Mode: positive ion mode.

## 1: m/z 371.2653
227.175 [3]
244.202 [10] [C12H26N3O2+]
336.228 [7] [C18H30N3O3+ (loss of H2O + NH3)]
337.212 [26]
352.908 [4]
353.255 [5] [C18H33N4O3+ (loss of H2O)]
354.239 [100] [C18H32N3O4+ (loss of NH3)]
ID: [M+H]+ of C18H34N4O4; a weak lead is N'-[6-[(6-amino-6-oxohexanoyl)amino]hexyl]hexanediamide, NC(=O)CCCCC(=O)NCCCCCCNC(=O)CCCCC(N)=O or something close to it. It comes off at 89.0 min.
Candidates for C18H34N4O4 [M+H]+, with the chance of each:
N'-[6-[(6-amino-6-oxohexanoyl)amino]hexyl]hexanediamide, NC(=O)CCCCC(=O)NCCCCCCNC(=O)CCCCC(N)=O 0.39
none of these 0.61

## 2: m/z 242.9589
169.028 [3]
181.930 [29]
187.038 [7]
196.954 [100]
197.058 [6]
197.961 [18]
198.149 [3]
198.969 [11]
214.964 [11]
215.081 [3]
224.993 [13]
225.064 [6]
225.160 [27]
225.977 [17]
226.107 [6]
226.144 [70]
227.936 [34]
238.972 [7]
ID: Reads as metal adduct ion. It comes off at 89.8 min.

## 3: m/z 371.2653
227.175 [3]
244.202 [11] [C12H26N3O2+]
336.228 [6] [C18H30N3O3+ (loss of H2O + NH3)]
337.212 [24]
352.908 [4]
353.255 [6] [C18H33N4O3+ (loss of H2O)]
354.239 [100] [C18H32N3O4+ (loss of NH3)]
ID: [M+H]+ of C18H34N4O4; a weak lead is N'-[6-[(6-amino-6-oxohexanoyl)amino]hexyl]hexanediamide, NC(=O)CCCCC(=O)NCCCCCCNC(=O)CCCCC(N)=O or something close to it. It comes off at 87.3 min.
Candidates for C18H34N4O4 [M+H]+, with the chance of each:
N'-[6-[(6-amino-6-oxohexanoyl)amino]hexyl]hexanediamide, NC(=O)CCCCC(=O)NCCCCCCNC(=O)CCCCC(N)=O 0.39
none of these 0.61

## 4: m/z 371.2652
227.175 [3]
244.202 [10] [C12H26N3O2+]
336.228 [7] [C18H30N3O3+ (loss of H2O + NH3)]
337.212 [26]
352.908 [5]
353.255 [6] [C18H33N4O3+ (loss of H2O)]
354.239 [100] [C18H32N3O4+ (loss of NH3)]
ID: [M+H]+ of C18H34N4O4; a weak lead is N'-[6-[(6-amino-6-oxohexanoyl)amino]hexyl]hexanediamide, NC(=O)CCCCC(=O)NCCCCCCNC(=O)CCCCC(N)=O or something close to it. It comes off at 90.2 min.
Candidates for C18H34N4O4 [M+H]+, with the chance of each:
N'-[6-[(6-amino-6-oxohexanoyl)amino]hexyl]hexanediamide, NC(=O)CCCCC(=O)NCCCCCCNC(=O)CCCCC(N)=O 0.39
none of these 0.61

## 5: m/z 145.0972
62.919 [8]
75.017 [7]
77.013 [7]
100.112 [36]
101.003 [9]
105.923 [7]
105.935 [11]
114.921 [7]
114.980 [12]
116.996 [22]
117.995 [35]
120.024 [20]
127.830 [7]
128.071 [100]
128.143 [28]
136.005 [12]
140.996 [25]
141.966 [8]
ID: Likely formula C6H12N2O2 ([M+H]+, ion C6H13N2O2+). Much of the strong signal is not assigned to this ion. It comes off at 85.2 min.

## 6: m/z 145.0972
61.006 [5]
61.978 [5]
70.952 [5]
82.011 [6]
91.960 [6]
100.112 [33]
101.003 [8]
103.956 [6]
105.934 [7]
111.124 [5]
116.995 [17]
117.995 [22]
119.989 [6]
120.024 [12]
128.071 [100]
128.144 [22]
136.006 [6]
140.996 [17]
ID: Likely formula C6H12N2O2 ([M+H]+, ion C6H13N2O2+). Much of the strong signal is not assigned to this ion. It comes off at 86.9 min.

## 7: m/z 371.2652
227.176 [3]
244.202 [11] [C12H26N3O2+]
336.228 [7] [C18H30N3O3+ (loss of H2O + NH3)]
337.212 [25]
352.908 [4]
353.255 [6] [C18H33N4O3+ (loss of H2O)]
354.239 [100] [C18H32N3O4+ (loss of NH3)]
ID: [M+H]+ of C18H34N4O4; a weak lead is N'-[6-[(6-amino-6-oxohexanoyl)amino]hexyl]hexanediamide, NC(=O)CCCCC(=O)NCCCCCCNC(=O)CCCCC(N)=O or something close to it. It comes off at 87.9 min.
Candidates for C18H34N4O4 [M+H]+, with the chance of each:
N'-[6-[(6-amino-6-oxohexanoyl)amino]hexyl]hexanediamide, NC(=O)CCCCC(=O)NCCCCCCNC(=O)CCCCC(N)=O 0.39
none of these 0.61

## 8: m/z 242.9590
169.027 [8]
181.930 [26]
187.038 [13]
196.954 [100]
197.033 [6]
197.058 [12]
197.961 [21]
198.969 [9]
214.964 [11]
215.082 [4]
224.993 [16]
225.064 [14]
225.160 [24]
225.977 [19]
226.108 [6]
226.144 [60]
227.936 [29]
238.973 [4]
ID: Reads as metal adduct ion. It comes off at 86.3 min.

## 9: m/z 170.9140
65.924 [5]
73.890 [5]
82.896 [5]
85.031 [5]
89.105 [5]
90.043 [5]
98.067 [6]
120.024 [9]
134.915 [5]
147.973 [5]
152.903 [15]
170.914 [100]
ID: Ion formula probably C2H3Cl3NaO+. It comes off at 86.7 min.

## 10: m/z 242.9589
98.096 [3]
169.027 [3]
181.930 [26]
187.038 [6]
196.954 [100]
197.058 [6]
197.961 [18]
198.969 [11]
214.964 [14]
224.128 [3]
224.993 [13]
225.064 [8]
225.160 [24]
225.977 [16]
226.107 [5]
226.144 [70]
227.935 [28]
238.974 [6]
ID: Reads as metal adduct ion. It comes off at 90.3 min.

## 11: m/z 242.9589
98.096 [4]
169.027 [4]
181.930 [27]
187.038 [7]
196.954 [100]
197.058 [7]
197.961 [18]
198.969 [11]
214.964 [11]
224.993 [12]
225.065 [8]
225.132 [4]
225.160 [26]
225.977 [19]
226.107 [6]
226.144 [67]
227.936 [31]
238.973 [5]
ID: Reads as metal adduct ion. It comes off at 88.0 min.

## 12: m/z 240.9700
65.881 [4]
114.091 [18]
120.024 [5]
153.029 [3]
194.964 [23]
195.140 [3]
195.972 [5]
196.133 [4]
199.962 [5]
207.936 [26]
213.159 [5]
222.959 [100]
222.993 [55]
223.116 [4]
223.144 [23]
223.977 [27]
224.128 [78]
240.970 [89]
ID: Mass differences fit H2O to 222.959, CH2O2 to 194.964. It comes off at 87.8 min.

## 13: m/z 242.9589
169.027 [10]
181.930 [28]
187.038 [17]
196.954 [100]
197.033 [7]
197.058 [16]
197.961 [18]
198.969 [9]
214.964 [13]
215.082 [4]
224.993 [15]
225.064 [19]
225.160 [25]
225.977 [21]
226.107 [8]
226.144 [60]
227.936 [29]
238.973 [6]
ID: Reads as metal adduct ion. It comes off at 85.7 min.

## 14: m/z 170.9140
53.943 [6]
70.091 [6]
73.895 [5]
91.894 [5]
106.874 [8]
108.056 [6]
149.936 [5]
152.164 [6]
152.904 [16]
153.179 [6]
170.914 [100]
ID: Ion formula probably C2H3Cl3NaO+. It comes off at 87.9 min.

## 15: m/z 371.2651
227.175 [3]
244.202 [11] [C12H26N3O2+]
336.228 [7] [C18H30N3O3+ (loss of H2O + NH3)]
337.212 [25]
352.908 [5]
353.255 [6] [C18H33N4O3+ (loss of H2O)]
354.239 [100] [C18H32N3O4+ (loss of NH3)]
ID: [M+H]+ of C18H34N4O4; a weak lead is N'-[6-[(6-amino-6-oxohexanoyl)amino]hexyl]hexanediamide, NC(=O)CCCCC(=O)NCCCCCCNC(=O)CCCCC(N)=O or something close to it. It comes off at 86.8 min.
Candidates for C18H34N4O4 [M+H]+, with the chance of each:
N'-[6-[(6-amino-6-oxohexanoyl)amino]hexyl]hexanediamide, NC(=O)CCCCC(=O)NCCCCCCNC(=O)CCCCC(N)=O 0.39
none of these 0.61

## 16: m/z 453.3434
209.165 [11] [C12H21N2O+]
210.149 [3]
226.191 [5] [C12H24N3O+]
336.228 [11] [C18H30N3O3+]
417.323 [3]
435.333 [100] [C24H43N4O3+ (loss of H2O)]
453.344 [25] [C24H45N4O4+ precursor]
ID: Tentatively O=C1CCCCC(=O)NCCCCCCNC(=O)CCCCC(=O)NCCCCCCN1 (C24H44N4O4, [M+H]+). Likely class: Lactams. It comes off at 89.8 min.
Candidates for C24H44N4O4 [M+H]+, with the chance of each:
O=C1CCCCC(=O)NCCCCCCNC(=O)CCCCC(=O)NCCCCCCN1 0.64
O=C1CCCCCNC(=O)CCCCCNC(=O)CCCCCNC(=O)CCCCCN1 0.08
none of these 0.28

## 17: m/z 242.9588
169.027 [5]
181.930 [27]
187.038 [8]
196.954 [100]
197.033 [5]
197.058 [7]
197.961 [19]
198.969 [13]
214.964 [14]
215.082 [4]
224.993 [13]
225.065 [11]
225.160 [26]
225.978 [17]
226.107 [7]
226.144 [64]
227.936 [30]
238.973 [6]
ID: Reads as metal adduct ion. It comes off at 87.5 min.

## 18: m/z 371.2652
227.175 [3]
244.202 [10] [C12H26N3O2+]
336.228 [7] [C18H30N3O3+ (loss of H2O + NH3)]
337.212 [23]
352.908 [4]
353.255 [6] [C18H33N4O3+ (loss of H2O)]
354.239 [100] [C18H32N3O4+ (loss of NH3)]
ID: [M+H]+ of C18H34N4O4; a weak lead is N'-[6-[(6-amino-6-oxohexanoyl)amino]hexyl]hexanediamide, NC(=O)CCCCC(=O)NCCCCCCNC(=O)CCCCC(N)=O or something close to it. It comes off at 89.6 min.
Candidates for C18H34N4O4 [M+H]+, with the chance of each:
N'-[6-[(6-amino-6-oxohexanoyl)amino]hexyl]hexanediamide, NC(=O)CCCCC(=O)NCCCCCCNC(=O)CCCCC(N)=O 0.39
none of these 0.61

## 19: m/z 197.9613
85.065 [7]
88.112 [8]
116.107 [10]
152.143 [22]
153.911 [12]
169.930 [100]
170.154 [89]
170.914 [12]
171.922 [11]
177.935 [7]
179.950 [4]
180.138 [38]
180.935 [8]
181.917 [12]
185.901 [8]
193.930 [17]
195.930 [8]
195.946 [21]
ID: Mass differences fit C2H4 to 169.930. It comes off at 87.4 min.

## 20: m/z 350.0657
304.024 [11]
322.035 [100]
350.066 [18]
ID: Mass differences fit C2H4 to 322.035, C2H6O to 304.024. Ranked ion formulas (unconfirmed): C19H12NO6+ (84% of fragment height). It comes off at 89.8 min.

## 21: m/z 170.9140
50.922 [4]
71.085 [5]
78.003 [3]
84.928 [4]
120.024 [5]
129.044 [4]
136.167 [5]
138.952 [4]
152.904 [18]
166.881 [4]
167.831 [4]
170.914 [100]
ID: Ion formula probably C2H3Cl3NaO+. It comes off at 90.1 min.

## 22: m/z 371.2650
227.176 [2]
244.202 [10] [C12H26N3O2+]
336.228 [7] [C18H30N3O3+ (loss of H2O + NH3)]
337.212 [25]
352.908 [5]
353.255 [5] [C18H33N4O3+ (loss of H2O)]
354.239 [100] [C18H32N3O4+ (loss of NH3)]
ID: [M+H]+ of C18H34N4O4; a weak lead is N'-[6-[(6-amino-6-oxohexanoyl)amino]hexyl]hexanediamide, NC(=O)CCCCC(=O)NCCCCCCNC(=O)CCCCC(N)=O or something close to it. It comes off at 86.2 min.
Candidates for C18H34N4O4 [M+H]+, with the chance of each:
N'-[6-[(6-amino-6-oxohexanoyl)amino]hexyl]hexanediamide, NC(=O)CCCCC(=O)NCCCCCCNC(=O)CCCCC(N)=O 0.39
none of these 0.61

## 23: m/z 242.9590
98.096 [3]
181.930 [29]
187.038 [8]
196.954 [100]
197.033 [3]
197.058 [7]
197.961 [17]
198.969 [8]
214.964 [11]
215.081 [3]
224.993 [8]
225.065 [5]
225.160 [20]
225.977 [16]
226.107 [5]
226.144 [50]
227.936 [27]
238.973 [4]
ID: Reads as metal adduct ion. It comes off at 88.6 min.

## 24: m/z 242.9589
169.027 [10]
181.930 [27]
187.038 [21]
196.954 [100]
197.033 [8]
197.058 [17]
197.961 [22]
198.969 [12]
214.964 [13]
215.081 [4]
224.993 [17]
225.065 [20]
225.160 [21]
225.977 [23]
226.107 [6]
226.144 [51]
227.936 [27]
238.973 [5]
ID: Reads as metal adduct ion. It comes off at 85.2 min.

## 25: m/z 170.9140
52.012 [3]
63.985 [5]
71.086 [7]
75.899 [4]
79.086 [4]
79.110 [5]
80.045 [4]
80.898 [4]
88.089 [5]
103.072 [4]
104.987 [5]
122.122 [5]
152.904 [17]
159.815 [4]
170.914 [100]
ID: Ion formula probably C2H3Cl3NaO+. It comes off at 89.0 min.

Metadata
Source given for the study: environmental samples
Instrument: LTQ Orbitrap Velos Pro
Material: stream water
Microcosm type: abiotic
Health: hydraulic fracturing impacted
Setting: Alex Branch stream
Time: day 0
Treatment: DBNPA biocide
Study: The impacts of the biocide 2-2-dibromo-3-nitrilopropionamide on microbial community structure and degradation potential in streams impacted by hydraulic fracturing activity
